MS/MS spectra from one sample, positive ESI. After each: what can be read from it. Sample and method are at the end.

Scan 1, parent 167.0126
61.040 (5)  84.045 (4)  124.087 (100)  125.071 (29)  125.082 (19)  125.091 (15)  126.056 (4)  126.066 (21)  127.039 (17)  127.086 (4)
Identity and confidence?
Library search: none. No confident formula. Observed at 289 s.

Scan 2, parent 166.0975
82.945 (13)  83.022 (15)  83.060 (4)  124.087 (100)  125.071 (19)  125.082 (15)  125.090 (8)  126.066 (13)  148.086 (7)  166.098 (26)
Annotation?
Best ion formula, uncertain: C8H12N3O+. The call may need more than this one scan. Observed at 296 s.
Assigned peaks: 124.087 C6H10N3+ (loss of C2H2O) | 125.071 C6H9N2O+ (loss of C2H3N) | 126.066 C5H8N3O+ (loss of C3H4) | 148.086 C8H10N3+ (loss of H2O) | 166.098 C8H12N3O+ precursor

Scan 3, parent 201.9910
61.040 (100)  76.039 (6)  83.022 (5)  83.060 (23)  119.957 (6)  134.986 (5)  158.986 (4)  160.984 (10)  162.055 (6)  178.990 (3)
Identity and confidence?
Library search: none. No confident formula. Observed at 297 s.

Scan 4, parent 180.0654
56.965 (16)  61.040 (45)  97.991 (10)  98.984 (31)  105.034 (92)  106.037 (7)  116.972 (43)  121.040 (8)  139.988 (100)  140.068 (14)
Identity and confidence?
The ion is C9H10NO3+. Much of the strong signal is not assigned to this ion. Observed at 298 s.

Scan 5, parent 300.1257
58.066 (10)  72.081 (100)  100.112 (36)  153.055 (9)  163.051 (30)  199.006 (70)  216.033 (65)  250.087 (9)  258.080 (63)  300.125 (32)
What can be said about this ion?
Tentatively methyl 4-(dipropylsulfamoyl)benzoate, CCCN(CCC)S(=O)(=O)c1ccc(C(=O)OC)cc1 or a related isomer (C14H21NO4S, [M+H]+). Class: Benzene and substituted derivatives. Observed at 300 s.
Structure candidates for C14H21NO4S [M+H]+, most likely first: methyl 4-(dipropylsulfamoyl)benzoate, CCCN(CCC)S(=O)(=O)c1ccc(C(=O)OC)cc1, p=39% | other, p=61%
Assigned peaks: 58.066 C3H8N+ | 72.081 C4H10N+ | 100.112 C6H14N+ | 153.055 C8H9O3+ | 199.006 C8H7O4S+ | 216.033 C8H10NO4S+ (loss of C6H12) | 258.080 C11H16NO4S+ (loss of C3H6) | 300.125 C14H22NO4S+ precursor

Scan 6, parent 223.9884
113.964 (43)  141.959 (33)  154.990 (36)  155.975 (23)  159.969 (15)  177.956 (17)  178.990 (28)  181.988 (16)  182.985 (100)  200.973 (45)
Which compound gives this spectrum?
Likely inorganic or metal-containing ion. Observed at 300 s.

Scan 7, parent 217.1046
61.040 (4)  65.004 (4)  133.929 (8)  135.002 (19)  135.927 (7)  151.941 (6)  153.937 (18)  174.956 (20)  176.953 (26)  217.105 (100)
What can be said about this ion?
Likely inorganic or metal-containing ion. Observed at 302 s.

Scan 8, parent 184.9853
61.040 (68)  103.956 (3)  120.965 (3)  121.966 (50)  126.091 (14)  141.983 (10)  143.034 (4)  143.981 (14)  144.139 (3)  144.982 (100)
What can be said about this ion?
Likely inorganic or metal-containing ion. Observed at 303 s.

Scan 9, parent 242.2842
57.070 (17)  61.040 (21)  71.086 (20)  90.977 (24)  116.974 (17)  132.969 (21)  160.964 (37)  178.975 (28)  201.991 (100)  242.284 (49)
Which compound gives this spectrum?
The ion is C16H36N+. Much of the strong signal is not assigned to this ion. Observed at 304 s.

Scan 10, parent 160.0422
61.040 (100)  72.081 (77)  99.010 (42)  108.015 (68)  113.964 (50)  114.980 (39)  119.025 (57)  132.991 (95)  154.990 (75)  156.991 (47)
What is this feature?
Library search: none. No confident formula. Fragments with one fitting formula: 72.081 C4H10N+. Observed at 304 s.

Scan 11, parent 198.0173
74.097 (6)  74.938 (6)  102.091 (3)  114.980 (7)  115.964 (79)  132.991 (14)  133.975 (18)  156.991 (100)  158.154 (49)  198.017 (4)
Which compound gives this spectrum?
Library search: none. No confident formula. Observed at 305 s.

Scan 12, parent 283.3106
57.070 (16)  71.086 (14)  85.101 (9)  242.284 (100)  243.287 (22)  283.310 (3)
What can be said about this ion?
Best ion formula, uncertain: C18H39N2+. This ion alone may not settle the call. Observed at 306 s.
Assigned peaks: 57.070 C4H9+ | 71.086 C5H11+ | 85.101 C6H13+ | 242.284 C16H36N+ (loss of C2H3N) | 283.310 C18H39N2+ precursor

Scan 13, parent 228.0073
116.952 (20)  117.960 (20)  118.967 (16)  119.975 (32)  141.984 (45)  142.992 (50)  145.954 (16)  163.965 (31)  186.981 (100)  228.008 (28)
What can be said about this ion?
Likely inorganic or metal-containing ion. Observed at 310 s.

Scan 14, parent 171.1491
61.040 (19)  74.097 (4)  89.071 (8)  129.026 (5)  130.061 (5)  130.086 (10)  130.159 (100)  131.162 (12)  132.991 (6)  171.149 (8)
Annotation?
Best ion formula, uncertain: C9H19N2O+. The call may need more than this one scan. Much of the strong signal is not assigned to this ion. Observed at 311 s.

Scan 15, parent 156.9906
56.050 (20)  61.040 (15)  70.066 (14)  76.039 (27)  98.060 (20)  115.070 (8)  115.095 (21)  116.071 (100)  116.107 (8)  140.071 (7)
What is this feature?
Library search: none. No confident formula. Observed at 316 s.

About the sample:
Organism or sample type: Rattus norvegicus
MS platform: Q Exactive
Preparation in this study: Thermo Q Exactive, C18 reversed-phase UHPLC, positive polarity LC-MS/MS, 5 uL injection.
This injection: material: urine; method: C18 RP-UHPLC, Q Exactive, positive mode
Tags: Urine, Plasma, metabolomics
